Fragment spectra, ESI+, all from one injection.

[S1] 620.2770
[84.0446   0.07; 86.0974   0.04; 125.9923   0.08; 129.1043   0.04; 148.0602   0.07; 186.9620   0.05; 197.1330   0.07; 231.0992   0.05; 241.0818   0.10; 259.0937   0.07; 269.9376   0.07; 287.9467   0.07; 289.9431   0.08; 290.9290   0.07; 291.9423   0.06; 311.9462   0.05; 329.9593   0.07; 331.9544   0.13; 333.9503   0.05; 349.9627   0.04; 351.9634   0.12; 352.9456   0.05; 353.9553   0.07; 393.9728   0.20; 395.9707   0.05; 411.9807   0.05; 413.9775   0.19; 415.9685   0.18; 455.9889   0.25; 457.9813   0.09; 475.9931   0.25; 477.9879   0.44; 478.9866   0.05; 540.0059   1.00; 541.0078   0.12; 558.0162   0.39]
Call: The ion is C25H42N5O13+. A better scan would help confirm this. Some main peaks are unassigned, so the spectrum may be mixed. Retention 1.5 min.

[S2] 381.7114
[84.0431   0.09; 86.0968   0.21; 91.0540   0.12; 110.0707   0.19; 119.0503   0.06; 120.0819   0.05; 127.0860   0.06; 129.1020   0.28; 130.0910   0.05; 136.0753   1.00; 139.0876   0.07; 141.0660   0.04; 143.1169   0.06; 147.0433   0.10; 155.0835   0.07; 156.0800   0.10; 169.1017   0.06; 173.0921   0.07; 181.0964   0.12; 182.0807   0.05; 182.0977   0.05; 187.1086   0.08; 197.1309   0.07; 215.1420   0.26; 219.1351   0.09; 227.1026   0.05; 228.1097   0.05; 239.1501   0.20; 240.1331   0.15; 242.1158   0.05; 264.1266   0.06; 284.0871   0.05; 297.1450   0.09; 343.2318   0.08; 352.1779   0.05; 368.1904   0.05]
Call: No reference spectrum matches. No formula scored well. Small ions: 110.0707 C5H8N3+, 91.0540 C7H7+, 86.0968 C5H12N+. Retention 1.4 min.

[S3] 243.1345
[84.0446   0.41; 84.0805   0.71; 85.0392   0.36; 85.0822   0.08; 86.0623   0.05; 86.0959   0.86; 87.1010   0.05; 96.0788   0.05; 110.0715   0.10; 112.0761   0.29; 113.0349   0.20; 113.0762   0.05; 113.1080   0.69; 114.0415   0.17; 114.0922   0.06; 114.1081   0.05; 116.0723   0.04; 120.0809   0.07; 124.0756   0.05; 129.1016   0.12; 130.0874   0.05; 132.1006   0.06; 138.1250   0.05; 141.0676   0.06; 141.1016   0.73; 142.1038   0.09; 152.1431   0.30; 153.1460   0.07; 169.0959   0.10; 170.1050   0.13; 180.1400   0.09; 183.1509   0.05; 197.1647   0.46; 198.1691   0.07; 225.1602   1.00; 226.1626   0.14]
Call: Peaks explained: 141.1016 C7H13N2O+, 86.0959 C5H12N+. Likely formula C11H18N2O4 ([M+H]+, ion C11H19N2O4+). (p = 0.89). Retention 1.4 min.

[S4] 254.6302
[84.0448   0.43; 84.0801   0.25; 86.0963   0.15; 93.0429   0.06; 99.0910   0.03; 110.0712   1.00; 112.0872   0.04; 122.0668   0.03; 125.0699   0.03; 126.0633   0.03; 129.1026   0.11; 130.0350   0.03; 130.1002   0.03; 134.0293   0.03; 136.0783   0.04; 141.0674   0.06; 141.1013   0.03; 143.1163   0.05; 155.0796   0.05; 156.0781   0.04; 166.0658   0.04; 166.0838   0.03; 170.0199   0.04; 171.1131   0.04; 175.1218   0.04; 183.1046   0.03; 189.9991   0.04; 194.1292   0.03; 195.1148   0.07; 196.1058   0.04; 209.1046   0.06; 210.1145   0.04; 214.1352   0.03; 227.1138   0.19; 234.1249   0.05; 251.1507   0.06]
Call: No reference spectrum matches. No formula scored well. Retention 1.4 min.

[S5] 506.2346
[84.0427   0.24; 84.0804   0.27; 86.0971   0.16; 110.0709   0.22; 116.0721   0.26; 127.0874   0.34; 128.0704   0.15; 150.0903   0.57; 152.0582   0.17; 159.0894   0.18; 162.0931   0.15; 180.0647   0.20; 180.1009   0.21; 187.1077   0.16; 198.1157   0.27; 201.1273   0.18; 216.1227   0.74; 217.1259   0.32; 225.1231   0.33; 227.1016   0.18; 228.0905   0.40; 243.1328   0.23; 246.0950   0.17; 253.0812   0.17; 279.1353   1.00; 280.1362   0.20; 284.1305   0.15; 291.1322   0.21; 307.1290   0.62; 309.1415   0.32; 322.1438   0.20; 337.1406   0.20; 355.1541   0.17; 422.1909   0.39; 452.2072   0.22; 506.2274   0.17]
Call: Fragment formulas: 422.1909 C20H28N3O7+, 279.1353 C14H19N2O4+, 216.1227 C10H18NO4+. Likely formula C21H35N3O11 ([M+H]+, ion C21H36N3O11+). (p = 0.71). Retention 1.3 min.
Possible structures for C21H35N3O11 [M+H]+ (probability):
CC(C)C(NCC(=O)C(O)C(O)C(O)CO)C(=O)NC(CCC(=O)O)C(=O)N1CCCC1C(=O)O (in silico) (13%)
not listed (87%)

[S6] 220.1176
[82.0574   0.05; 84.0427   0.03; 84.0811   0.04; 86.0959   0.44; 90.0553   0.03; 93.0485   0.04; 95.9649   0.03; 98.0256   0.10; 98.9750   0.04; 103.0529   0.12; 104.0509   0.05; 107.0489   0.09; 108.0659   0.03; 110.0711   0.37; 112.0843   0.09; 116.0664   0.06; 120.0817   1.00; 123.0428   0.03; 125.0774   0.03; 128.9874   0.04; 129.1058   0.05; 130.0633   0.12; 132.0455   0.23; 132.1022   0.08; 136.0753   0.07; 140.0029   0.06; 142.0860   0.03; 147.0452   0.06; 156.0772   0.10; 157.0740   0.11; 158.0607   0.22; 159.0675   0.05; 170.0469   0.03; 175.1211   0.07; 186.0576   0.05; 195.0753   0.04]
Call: The ion is C9H18NO5+. A better scan would help confirm this. (p = 0.94). Retention 1.3 min.

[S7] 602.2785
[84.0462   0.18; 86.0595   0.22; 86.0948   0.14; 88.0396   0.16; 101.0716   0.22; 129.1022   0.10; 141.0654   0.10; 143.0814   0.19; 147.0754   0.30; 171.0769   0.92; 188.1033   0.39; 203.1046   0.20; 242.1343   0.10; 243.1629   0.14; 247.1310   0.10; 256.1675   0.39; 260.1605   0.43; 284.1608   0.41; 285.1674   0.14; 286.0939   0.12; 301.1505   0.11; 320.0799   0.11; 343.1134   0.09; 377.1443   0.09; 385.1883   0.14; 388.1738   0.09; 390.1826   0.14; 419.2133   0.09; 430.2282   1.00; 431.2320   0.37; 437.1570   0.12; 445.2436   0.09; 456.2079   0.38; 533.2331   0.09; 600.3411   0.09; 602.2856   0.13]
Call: Likely formula C24H39N7O11 ([M+H]+, ion C24H40N7O11+). Likely class: Carboxylic acids and derivatives. A better scan would help confirm this. (p = 0.89). Retention 1.4 min.

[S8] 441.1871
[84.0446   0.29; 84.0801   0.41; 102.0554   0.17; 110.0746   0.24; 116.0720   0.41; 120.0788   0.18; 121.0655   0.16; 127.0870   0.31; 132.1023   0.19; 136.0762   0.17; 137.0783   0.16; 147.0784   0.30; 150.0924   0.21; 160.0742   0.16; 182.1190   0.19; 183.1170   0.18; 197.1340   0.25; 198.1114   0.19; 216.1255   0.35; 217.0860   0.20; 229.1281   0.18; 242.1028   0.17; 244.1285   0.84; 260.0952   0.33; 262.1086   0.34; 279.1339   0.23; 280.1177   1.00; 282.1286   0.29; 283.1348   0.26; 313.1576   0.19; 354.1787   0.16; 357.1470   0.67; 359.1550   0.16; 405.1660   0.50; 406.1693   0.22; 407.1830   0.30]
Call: Likely formula C20H28N2O9 ([M+H]+, ion C20H29N2O9+). A better scan would help confirm this. (p = 0.87). Retention 1.4 min.
Possible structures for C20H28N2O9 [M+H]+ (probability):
O=C(CNC(Cc1ccc(O)cc1)C(=O)N1CCCC1C(=O)O)C(O)C(O)C(O)CO (in silico) (6%)
O=C(O)C1CCCN1C(=O)C(Cc1ccc(O)cc1)NCC1(O)OC(CO)C(O)C1O (in silico) (5%)
not listed (89%)

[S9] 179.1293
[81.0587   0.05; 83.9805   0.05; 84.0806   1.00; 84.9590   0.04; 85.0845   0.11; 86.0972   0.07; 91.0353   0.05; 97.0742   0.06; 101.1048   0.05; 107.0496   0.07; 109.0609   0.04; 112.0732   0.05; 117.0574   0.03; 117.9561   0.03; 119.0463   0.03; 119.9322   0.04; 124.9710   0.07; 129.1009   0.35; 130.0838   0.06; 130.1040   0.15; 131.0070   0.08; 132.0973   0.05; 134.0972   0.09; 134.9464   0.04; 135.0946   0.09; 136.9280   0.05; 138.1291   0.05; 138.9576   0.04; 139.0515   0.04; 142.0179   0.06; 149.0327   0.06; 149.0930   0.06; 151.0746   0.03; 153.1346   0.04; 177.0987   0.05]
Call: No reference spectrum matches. No formula scored well. Small ions: 134.0972 C9H12N+, 107.0496 C7H7O+, 84.0806 C5H10N+. Retention 1.3 min.

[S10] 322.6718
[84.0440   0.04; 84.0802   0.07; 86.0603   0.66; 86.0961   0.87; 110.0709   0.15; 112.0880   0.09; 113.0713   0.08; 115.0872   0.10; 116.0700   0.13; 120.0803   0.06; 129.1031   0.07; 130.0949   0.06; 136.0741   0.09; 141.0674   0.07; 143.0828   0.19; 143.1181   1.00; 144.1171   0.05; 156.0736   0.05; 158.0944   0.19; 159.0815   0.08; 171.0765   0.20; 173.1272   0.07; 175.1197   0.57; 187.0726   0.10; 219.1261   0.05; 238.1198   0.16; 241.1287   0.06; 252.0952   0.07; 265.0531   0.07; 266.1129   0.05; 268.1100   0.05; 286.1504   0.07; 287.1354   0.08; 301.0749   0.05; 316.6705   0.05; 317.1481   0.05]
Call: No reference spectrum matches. No formula scored well. Small ions: 110.0709 C5H8N3+, 86.0961 C5H12N+, 86.0603 C4H8NO+. Retention 1.4 min.

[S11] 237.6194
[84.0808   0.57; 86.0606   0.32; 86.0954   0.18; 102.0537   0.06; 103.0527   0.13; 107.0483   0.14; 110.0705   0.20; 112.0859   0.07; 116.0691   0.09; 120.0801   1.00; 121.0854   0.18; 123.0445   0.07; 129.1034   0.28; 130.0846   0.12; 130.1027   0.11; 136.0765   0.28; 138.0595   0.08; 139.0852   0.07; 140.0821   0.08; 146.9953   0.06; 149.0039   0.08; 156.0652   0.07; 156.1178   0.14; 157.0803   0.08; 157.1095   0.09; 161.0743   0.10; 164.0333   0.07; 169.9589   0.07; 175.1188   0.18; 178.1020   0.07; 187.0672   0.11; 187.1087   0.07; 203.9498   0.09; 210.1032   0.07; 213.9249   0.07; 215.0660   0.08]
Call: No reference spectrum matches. No formula scored well. Retention 1.4 min.

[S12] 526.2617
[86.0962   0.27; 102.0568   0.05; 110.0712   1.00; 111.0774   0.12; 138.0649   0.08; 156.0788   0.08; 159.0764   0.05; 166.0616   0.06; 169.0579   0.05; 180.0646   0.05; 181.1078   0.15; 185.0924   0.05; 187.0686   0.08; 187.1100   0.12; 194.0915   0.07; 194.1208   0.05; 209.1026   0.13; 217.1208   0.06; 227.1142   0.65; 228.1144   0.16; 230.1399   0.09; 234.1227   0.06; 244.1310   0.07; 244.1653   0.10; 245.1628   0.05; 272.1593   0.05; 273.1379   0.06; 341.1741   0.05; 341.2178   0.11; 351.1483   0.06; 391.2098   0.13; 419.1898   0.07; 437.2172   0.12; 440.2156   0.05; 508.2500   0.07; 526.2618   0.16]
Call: Assigned ions: 227.1142 C9H15N4O3+, 110.0712 C5H8N3+. [M+H]+ of C22H35N7O8; a weak lead is CC(C)CC(NC(=O)CNC(=O)C(N)CCC(=O)O)C(=O)NC(Cc1cnc[nH]1)C(=O)NC(C)C(=O)O or something close to it. Likely class: Polypeptides. (p = 0.50). Retention 1.4 min.
Possible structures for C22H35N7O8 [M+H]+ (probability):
CC(C)CC(NC(=O)CNC(=O)C(N)CCC(=O)O)C(=O)NC(Cc1cnc[nH]1)C(=O)NC(C)C(=O)O (13%)
not listed (87%)

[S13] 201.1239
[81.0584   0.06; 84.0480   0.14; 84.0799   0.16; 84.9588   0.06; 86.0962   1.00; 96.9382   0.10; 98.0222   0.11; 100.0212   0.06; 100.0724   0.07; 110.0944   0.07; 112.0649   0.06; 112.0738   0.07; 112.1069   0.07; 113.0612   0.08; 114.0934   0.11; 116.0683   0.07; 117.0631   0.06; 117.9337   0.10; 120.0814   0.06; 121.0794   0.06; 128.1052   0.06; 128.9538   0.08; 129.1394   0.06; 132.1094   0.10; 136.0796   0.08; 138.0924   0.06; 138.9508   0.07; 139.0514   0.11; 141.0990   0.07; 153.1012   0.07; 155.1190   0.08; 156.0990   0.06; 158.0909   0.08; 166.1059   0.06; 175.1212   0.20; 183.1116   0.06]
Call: Assigned ions: 153.1012 C8H13N2O+, 129.1394 C7H17N2+, 86.0962 C5H12N+, 84.0799 C5H10N+. Ion formula probably C9H17N2O3+. (p = 0.84). Retention 1.4 min.

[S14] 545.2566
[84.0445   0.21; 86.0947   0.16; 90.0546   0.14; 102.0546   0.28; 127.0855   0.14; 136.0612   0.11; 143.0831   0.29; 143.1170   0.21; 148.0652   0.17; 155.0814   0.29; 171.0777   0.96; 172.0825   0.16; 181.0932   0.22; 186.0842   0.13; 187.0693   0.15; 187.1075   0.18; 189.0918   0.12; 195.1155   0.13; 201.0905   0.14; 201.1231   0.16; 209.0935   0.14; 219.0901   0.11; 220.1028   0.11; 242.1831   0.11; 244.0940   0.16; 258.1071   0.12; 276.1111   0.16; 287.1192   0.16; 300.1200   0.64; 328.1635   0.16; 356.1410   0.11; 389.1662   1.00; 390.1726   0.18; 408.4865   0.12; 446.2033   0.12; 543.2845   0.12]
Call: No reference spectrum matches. No formula scored well. Small ions: 102.0546 C4H8NO2+, 90.0546 C3H8NO2+, 84.0445 C4H6NO+. Retention 1.3 min.

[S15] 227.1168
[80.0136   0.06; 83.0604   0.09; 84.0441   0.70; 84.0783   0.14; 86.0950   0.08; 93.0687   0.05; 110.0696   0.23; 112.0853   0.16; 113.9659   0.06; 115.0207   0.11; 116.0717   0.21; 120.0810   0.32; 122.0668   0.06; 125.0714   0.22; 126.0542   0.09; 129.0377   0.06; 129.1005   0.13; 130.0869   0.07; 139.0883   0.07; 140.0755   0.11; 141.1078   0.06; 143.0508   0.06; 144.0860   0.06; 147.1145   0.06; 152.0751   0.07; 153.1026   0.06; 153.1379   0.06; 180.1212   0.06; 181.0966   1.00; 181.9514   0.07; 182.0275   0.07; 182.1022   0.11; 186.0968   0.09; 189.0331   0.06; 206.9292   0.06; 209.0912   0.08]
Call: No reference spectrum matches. No formula scored well. Small ions: 125.0714 C6H9N2O+, 120.0810 C8H10N+, 84.0441 C4H6NO+. Retention 1.4 min.

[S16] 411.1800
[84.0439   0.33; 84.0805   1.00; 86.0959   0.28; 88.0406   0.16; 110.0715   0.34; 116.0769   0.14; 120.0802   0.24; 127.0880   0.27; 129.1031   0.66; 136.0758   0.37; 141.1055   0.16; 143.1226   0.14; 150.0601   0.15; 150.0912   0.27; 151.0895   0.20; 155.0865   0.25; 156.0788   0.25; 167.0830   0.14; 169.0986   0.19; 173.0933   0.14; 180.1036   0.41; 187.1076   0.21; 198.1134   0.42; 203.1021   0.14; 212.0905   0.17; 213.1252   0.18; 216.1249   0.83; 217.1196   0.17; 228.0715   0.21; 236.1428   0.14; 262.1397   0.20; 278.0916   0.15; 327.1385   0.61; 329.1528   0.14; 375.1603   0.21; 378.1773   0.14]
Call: Likely formula C16H30N2O8S ([M+H]+, ion C16H31N2O8S+). A better scan would help confirm this. (p = 0.80). Retention 1.3 min.
Possible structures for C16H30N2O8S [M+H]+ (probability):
CSCCC(NC(=O)C(NCC(=O)C(O)C(O)C(O)CO)C(C)C)C(=O)O (in silico) (7%)
CSCCC(NC(=O)C(NCC1(O)OCC(O)C(O)C1O)C(C)C)C(=O)O (in silico) (3%)
not listed (90%)

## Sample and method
MS platform: maXis
This injection: run type: medium control; time: 72 h anaerobic incubation; medium: reinforced clostridial medium with bile salts; method: polar C18 reverse phase, positive ESI, maXis Q-ToF; extract: methanol; strain: Propionibacterium acnes HL043PA1
Study: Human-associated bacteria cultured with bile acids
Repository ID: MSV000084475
